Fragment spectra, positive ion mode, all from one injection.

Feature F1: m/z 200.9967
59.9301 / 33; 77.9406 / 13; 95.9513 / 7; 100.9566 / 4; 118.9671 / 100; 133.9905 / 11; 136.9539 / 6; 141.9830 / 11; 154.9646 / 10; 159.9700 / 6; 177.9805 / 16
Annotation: Reads as inorganic or metal-containing ion. Elutes at 13.3 min. Energy setting: 35.

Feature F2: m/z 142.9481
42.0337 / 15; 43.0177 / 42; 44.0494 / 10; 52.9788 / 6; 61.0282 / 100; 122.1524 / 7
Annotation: No annotation. Elutes at 13.3 min. Energy setting: 35.

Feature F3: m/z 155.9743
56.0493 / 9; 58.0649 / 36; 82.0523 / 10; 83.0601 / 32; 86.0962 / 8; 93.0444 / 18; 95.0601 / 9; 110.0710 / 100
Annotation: Unassigned. The spectrum may be mixed. Elutes at 13.3 min. Energy setting: 35.

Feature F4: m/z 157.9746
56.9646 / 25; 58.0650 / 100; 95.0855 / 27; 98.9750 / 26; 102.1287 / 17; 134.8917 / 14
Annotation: Reads as inorganic or metal-containing ion. This scan alone may not settle the call. The spectrum may be mixed. Elutes at 13.3 min. Energy setting: 35.

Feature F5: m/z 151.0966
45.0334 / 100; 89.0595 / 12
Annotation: Tentatively Triethylene glycol, OCCOCCOCCO (C6H14O4, [M+H]+). Elutes at 13.3 min. Energy setting: 35.
Possible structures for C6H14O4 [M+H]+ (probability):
- Triethylene glycol, OCCOCCOCCO, p=0.56
- something else, p=0.44
Assigned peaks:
- 45.0334: C2H5O+
- 89.0595: C4H9O2+ (C2H6O2 lost)

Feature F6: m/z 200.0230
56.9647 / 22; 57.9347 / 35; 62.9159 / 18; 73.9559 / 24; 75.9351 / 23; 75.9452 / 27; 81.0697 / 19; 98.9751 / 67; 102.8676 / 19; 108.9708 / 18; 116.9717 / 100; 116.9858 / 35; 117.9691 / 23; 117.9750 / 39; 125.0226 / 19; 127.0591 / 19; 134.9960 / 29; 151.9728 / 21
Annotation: Reads as inorganic or metal-containing ion. Elutes at 13.3 min. Energy setting: 35.

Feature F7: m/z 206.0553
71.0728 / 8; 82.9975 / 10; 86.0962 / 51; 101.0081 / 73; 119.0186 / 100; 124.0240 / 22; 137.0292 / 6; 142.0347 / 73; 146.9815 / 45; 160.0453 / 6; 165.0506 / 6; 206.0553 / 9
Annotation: Ion formula probably C5H14NNaO4P+. Elutes at 13.3 min. Energy setting: 35.

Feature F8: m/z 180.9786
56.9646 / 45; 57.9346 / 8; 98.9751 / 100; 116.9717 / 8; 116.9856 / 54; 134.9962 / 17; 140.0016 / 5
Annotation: Likely calcium adduct ion: CaC4H3N3O3+. The spectrum may be mixed. Elutes at 13.3 min. Energy setting: 35.

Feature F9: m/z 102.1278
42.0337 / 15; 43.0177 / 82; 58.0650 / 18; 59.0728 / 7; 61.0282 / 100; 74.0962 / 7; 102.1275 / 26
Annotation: Composition C6H16N+; not identified further. Some main peaks are unassigned, so the spectrum may be mixed. Elutes at 13.3 min. Energy setting: 35.

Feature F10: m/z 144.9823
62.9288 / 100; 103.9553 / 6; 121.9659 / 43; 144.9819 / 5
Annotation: Reads as inorganic or metal-containing ion. Elutes at 13.3 min. Energy setting: 35.

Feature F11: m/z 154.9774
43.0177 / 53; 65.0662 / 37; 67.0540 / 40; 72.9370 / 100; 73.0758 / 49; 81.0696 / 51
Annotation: Reads as inorganic or metal-containing ion. This scan alone may not settle the call. Elutes at 13.3 min. Energy setting: 35.

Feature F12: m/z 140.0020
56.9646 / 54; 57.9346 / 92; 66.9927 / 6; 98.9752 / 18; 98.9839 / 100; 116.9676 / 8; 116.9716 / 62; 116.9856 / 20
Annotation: Reads as inorganic or metal-containing ion. Elutes at 13.3 min. Energy setting: 35.

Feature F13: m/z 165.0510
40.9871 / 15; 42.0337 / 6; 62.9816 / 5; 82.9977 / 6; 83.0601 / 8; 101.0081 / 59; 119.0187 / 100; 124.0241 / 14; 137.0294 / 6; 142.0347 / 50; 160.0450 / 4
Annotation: Likely magnesium adduct ion: MgC6H9N2O2+. Elutes at 13.3 min. Energy setting: 35.

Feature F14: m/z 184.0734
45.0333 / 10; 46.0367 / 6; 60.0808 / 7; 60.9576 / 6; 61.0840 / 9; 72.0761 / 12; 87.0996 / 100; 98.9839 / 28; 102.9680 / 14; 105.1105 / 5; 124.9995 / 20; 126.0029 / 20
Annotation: Composition C5H15NO4P+; not identified further. Some main peaks are unassigned, so the spectrum may be mixed. Elutes at 13.3 min. Energy setting: 35.

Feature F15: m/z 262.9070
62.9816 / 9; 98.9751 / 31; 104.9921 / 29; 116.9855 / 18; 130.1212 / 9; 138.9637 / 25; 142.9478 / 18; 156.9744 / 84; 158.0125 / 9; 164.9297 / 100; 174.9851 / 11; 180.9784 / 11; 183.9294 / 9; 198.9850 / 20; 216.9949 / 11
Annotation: Reads as inorganic or metal-containing ion. The spectrum may be mixed. Elutes at 13.3 min. Energy setting: 35.

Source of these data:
Organism: Homo sapiens
Acquired on: Thermo Orbitrap Fusion Lumos Tribrid
Method: HILIC positive mode
Material: CAR-T cells
Treatment: untreated control
Health: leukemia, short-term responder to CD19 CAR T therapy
This injection: outcome: Short term responders
Dataset: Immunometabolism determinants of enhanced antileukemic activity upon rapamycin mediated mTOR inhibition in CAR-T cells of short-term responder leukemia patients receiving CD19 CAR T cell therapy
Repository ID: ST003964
